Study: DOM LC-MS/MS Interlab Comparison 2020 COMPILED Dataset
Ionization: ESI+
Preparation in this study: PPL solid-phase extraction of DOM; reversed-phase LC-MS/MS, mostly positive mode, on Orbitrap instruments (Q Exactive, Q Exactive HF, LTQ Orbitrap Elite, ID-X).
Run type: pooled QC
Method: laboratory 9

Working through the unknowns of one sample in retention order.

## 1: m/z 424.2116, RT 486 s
255.065 = 100 = C15H11O4+, 424.212 = 51 = C25H30NO5+ precursor,
272.091 = 24 = C15H14NO4+, 257.081 = 13 = C15H13O4+,
243.065 = 5 = C14H11O4+, 227.070 = 2
Result: Best ion formula, uncertain: C25H30NO5+.

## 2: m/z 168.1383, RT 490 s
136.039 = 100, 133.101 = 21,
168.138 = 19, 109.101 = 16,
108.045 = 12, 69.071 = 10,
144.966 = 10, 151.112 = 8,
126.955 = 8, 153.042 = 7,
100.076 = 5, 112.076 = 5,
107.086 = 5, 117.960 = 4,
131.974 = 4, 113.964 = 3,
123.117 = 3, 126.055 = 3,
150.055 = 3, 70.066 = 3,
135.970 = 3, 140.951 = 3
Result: Composition C10H18NO+; not identified further.

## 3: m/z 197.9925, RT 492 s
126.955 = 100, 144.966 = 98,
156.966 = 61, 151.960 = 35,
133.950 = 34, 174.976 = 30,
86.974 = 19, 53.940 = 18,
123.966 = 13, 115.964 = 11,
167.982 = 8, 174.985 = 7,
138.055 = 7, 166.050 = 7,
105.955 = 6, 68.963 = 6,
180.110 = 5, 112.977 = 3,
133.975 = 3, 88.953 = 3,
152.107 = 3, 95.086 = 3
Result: Reads as inorganic or metal-containing ion.

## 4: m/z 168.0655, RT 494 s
136.039 = 100 = C7H6NO2+ loss of CH4O, 168.065 = 99 = C8H10NO3+ precursor,
144.966 = 18, 126.955 = 16,
108.045 = 13 = C6H6NO+ loss of C2H4O2, 133.101 = 8,
153.042 = 8, 117.960 = 8,
109.101 = 6, 135.970 = 6,
113.964 = 6, 131.974 = 6,
126.055 = 5 = C6H8NO2+ loss of C2H2O, 68.058 = 5,
126.972 = 5, 144.982 = 4,
69.070 = 4 = C5H9+ loss of C3HNO3, 140.951 = 4,
150.055 = 4 = C8H8NO2+ loss of H2O, 140.070 = 4,
148.977 = 4, 151.112 = 3
Result: Best ion formula, uncertain: C8H10NO3+. This spectrum alone may not be enough to confirm it.

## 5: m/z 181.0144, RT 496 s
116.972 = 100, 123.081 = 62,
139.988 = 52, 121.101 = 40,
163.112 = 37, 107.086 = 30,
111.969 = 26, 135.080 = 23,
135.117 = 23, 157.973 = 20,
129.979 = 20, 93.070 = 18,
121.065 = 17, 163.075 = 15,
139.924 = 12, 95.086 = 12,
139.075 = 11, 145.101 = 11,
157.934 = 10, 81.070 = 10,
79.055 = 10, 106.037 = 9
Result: Reads as inorganic or metal-containing ion. This scan alone may not settle the call.

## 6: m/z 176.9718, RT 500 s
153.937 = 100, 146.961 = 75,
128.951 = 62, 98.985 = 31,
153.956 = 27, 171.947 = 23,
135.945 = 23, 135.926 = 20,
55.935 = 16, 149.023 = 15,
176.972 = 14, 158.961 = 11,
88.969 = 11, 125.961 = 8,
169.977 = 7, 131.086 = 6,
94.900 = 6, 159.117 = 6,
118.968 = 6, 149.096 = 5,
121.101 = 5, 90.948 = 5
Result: Reads as inorganic or metal-containing ion.

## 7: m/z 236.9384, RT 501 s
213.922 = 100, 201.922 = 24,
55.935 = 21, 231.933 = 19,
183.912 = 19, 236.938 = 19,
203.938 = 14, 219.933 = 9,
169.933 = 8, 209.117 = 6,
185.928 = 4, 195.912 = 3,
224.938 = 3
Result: Reads as inorganic or metal-containing ion.

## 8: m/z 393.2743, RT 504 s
137.060 = 100 = C8H9O2+, 376.259 = 90,
100.076 = 11 = C5H10NO+, 236.984 = 9,
294.206 = 9 = C17H28NO3+ loss of C5H9NO, 209.985 = 9,
170.154 = 5 = C10H20NO+, 206.997 = 4,
251.995 = 4, 365.128 = 4,
123.117 = 4 = C9H15+, 302.186 = 4,
370.132 = 4, 221.960 = 3,
225.008 = 3, 235.977 = 3,
237.979 = 3, 150.027 = 3,
192.994 = 3, 334.110 = 3,
227.995 = 3, 135.068 = 3
Result: Ion C22H37N2O4+, likely [M+H]+ of C22H36N2O4; structure open.

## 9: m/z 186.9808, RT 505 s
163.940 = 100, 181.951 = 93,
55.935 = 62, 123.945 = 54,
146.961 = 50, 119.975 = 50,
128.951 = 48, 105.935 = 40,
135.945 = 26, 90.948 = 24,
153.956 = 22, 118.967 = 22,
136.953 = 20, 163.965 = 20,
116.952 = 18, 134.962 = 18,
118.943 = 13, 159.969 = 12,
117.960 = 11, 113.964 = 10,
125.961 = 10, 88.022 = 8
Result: Reads as inorganic or metal-containing ion.

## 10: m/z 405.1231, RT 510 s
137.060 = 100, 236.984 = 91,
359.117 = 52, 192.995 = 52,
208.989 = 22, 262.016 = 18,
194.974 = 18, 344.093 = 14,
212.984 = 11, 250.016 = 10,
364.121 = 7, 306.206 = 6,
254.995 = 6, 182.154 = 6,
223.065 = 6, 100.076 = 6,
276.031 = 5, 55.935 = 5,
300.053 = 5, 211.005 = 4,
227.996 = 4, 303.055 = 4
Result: Ranked ion formulas (unconfirmed): C18H21N4O5S+ (90% of fragment height). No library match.

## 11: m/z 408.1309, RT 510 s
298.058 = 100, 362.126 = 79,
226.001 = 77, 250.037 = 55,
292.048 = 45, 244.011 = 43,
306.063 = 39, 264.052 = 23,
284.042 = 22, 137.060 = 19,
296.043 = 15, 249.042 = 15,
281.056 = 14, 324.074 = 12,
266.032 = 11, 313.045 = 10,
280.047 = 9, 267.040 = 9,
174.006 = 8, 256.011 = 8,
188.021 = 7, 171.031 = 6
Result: Mass differences fit CH2O2 to 362.126. No confident formula. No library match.

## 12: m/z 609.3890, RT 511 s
273.112 = 100 = C16H17O4+, 259.096 = 20 = C15H15O4+,
271.096 = 18 = C16H15O4+, 241.086 = 10 = C15H13O3+,
423.216 = 4, 180.138 = 4,
133.101 = 3, 440.243 = 2,
213.091 = 2, 168.138 = 2,
405.206 = 2, 137.060 = 2
Result: Tentatively COc1cc(CNC(=O)CCCCC=CC(C)C)cc(-c2cc(CNC(=O)CCCCC=CC(C)C)cc(OC)c2O)c1O or a related isomer (C36H52N2O6, [M+H]+).
Possible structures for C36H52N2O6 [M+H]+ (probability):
COc1cc(CNC(=O)CCCCC=CC(C)C)cc(-c2cc(CNC(=O)CCCCC=CC(C)C)cc(OC)c2O)c1O (0.33)
COc1c(O)ccc(CNC(=O)CCCCC=CC(C)C)c1-c1c(CNC(=O)CCCCC=CC(C)C)ccc(O)c1OC (0.06)
COc1cc(CNC(=O)CCCCC=CC(C)C)cc(-c2c(CNC(=O)CCCCC=CC(C)C)ccc(O)c2OC)c1O (0.06)
COc1cc(CNC(=O)CCCCC=CC(C)C)ccc1Oc1cc(CNC(=O)CCCCC=CC(C)C)cc(OC)c1O (0.05)
none of these (0.50)

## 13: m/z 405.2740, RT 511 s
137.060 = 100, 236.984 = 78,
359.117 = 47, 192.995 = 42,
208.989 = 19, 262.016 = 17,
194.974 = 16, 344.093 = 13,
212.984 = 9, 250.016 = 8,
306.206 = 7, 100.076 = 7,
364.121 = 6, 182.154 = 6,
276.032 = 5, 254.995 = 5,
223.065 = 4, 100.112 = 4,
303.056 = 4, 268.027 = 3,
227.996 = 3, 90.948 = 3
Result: Best ion formula, uncertain: C23H37N2O4+. Some main peaks are unassigned, so the spectrum may be mixed.

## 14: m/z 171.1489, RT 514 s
171.149 = 100 = C9H19N2O+ precursor, 89.071 = 62 = C3H9N2O+ loss of C6H10,
72.045 = 33 = C3H6NO+ loss of C6H13N, 83.086 = 14 = C6H11+ loss of C3H8N2O,
154.131 = 7, 69.070 = 6 = C5H9+,
146.961 = 6, 128.951 = 5,
111.081 = 5 = C7H11O+ loss of C2H8N2, 55.055 = 5 = C4H7+,
136.120 = 5, 107.086 = 5 = C8H11+ loss of CH8N2O,
97.065 = 4 = C6H9O+ loss of C3H10N2, 147.945 = 4,
111.044 = 4, 148.977 = 3,
129.951 = 3, 135.117 = 3,
125.096 = 3 = C8H13O+ loss of CH6N2, 153.091 = 3,
57.071 = 3 = C4H9+, 147.962 = 3
Result: Ion C9H19N2O+, likely [M+H]+ of C9H18N2O; structure open. This scan alone may not settle the call.
Possible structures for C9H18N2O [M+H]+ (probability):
3-Cyclohexyl-1,1-dimethylurea, CN(C)C(=O)NC1CCCCC1 (0.46)
none of these (0.54)

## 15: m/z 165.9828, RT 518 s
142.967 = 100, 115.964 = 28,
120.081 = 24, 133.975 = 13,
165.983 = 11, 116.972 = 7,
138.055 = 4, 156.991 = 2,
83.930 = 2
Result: Reads as inorganic or metal-containing ion.

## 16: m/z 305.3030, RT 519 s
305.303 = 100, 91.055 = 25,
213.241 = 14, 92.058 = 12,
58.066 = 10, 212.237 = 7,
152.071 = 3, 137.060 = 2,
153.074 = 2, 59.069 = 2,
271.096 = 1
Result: Tentatively Benzododecinium, CCCCCCCCCCCC[N+](C)(C)Cc1ccccc1 or a related isomer (C21H38N, [M]+). What was isolated is the M+1 isotope of that ion.

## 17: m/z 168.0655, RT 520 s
136.039 = 100 = C7H6NO2+ loss of CH4O, 168.065 = 91 = C8H10NO3+ precursor,
108.045 = 12 = C6H6NO+ loss of C2H4O2, 144.966 = 10,
117.960 = 10, 126.955 = 6,
126.972 = 6, 153.042 = 6,
144.982 = 6, 135.970 = 6,
131.974 = 5, 140.951 = 5,
126.055 = 5 = C6H8NO2+ loss of C2H2O, 113.964 = 4,
148.977 = 4, 128.951 = 3,
150.055 = 3, 140.071 = 3,
122.969 = 3, 118.968 = 3,
146.961 = 3, 151.039 = 3
Result: Best ion formula, uncertain: C8H10NO3+. This spectrum alone may not be enough to confirm it.

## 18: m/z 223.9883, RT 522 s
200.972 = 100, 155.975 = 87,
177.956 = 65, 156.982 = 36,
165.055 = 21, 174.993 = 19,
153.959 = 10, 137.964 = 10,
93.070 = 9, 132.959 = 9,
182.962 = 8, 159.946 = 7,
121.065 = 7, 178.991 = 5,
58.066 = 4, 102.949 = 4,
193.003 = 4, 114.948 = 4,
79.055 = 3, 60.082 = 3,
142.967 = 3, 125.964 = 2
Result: Reads as inorganic or metal-containing ion.

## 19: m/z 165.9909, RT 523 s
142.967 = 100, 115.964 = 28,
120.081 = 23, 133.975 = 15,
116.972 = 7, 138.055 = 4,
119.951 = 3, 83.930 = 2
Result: Reads as inorganic or metal-containing ion.

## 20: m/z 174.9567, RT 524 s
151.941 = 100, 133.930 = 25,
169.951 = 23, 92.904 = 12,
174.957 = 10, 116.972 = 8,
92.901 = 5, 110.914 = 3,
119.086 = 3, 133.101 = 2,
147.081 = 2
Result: Reads as inorganic or metal-containing ion.

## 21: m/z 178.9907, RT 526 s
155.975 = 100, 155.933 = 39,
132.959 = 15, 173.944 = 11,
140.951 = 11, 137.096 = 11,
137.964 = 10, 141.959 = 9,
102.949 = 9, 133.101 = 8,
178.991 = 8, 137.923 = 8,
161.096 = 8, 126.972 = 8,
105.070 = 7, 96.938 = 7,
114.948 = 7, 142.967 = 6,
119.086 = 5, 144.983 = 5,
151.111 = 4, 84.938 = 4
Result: Reads as inorganic or metal-containing ion.

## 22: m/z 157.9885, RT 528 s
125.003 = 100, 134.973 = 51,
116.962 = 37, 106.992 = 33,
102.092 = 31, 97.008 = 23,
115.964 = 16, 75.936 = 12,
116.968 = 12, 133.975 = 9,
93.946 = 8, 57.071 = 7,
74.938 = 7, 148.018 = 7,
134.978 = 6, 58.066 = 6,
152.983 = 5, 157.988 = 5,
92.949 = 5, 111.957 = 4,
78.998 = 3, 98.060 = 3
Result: Probably not a sample metabolite as such: calcium adduct ion, CaC5H5NONa+.
